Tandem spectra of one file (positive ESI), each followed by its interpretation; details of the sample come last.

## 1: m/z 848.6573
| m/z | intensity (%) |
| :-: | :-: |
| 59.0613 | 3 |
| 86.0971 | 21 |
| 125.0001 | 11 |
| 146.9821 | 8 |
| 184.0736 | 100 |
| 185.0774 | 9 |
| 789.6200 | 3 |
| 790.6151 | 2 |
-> Ion C50H91NO7P+, likely [M+H]+ of C50H90NO7P; structure open. Retention 13.6 min.
Peaks: 86.0971 = C5H12N+; 125.0001 = C2H6O4P+; 184.0736 = C5H15NO4P+

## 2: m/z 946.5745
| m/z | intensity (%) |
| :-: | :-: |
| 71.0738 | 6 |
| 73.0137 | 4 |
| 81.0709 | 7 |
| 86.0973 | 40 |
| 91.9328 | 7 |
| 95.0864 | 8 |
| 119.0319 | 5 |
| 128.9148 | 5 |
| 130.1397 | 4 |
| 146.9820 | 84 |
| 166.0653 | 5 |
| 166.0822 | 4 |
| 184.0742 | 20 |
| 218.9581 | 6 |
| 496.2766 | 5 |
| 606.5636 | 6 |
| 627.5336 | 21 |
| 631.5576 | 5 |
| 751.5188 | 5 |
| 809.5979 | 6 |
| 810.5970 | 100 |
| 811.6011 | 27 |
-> By mass alone: 95.0864 C7H11+, 86.0973 C5H12N+, 81.0709 C6H9+. No formula scored well. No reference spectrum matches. Retention 13.7 min.

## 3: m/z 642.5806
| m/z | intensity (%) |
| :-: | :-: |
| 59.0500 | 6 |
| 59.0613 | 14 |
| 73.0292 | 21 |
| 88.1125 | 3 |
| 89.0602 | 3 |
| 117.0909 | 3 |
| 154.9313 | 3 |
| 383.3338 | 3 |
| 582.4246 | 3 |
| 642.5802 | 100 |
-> By mass alone: 89.0602 C4H9O2+, 88.1125 C5H14N+, 73.0292 C3H5O2+, 59.0613 C2H7N2+, 59.0500 C3H7O+. No formula scored well. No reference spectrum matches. Retention 14.2 min.

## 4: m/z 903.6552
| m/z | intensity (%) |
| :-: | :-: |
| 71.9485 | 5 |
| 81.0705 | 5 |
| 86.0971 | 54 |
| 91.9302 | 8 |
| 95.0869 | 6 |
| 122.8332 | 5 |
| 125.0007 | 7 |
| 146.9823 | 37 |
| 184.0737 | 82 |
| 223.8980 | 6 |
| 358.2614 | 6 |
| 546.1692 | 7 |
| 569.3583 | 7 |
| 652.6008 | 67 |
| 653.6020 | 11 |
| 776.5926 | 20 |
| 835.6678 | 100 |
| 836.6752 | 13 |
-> By mass alone: 95.0869 C7H11+, 86.0971 C5H12N+. No formula scored well. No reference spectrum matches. Retention 14.3 min.

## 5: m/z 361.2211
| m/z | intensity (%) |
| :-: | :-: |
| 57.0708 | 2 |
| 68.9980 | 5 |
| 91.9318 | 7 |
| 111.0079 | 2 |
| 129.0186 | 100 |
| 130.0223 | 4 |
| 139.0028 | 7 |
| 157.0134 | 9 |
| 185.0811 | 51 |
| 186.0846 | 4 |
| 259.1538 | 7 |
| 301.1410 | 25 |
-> [M+H]+ of C18H32O7; probably Tributyl citrate, CCCCOC(=O)CC(O)(CC(=O)OCCCC)C(=O)OCCCC or a near isomer. Retention 14.4 min.
Ranked candidates for C18H32O7 [M+H]+: Tributyl citrate, CCCCOC(=O)CC(O)(CC(=O)OCCCC)C(=O)OCCCC (0.40); tris(2-methylpropyl) 2-hydroxypropane-1,2,3-tricarboxylate, CC(C)COC(=O)CC(O)(CC(=O)OCC(C)C)C(=O)OCC(C)C (0.05); none of these (0.55)
Peaks: 68.9980 = C3HO2+; 129.0186 = C5H5O4+; 157.0134 = C6H5O5+; 185.0811 = C9H13O4+; 259.1538 = C13H23O5+

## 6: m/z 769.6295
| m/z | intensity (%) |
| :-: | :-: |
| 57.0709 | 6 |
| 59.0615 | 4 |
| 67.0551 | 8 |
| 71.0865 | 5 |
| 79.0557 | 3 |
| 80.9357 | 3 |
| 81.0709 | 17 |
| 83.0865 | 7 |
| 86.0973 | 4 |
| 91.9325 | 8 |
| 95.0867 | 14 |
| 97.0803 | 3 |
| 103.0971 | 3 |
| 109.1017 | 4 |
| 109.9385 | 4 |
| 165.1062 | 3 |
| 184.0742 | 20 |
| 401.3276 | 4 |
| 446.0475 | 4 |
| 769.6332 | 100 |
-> By mass alone: 109.1017 C8H13+, 103.0971 C3H11N4+, 95.0867 C7H11+, 86.0973 C5H12N+, 83.0865 C6H11+, 81.0709 C6H9+, 71.0865 C5H11+, 67.0551 C5H7+, 59.0615 C2H7N2+, 57.0709 C4H9+. No formula scored well. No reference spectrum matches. Retention 15.4 min.

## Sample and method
Source: Homo sapiens
MS platform: Q-Exactive
Preparation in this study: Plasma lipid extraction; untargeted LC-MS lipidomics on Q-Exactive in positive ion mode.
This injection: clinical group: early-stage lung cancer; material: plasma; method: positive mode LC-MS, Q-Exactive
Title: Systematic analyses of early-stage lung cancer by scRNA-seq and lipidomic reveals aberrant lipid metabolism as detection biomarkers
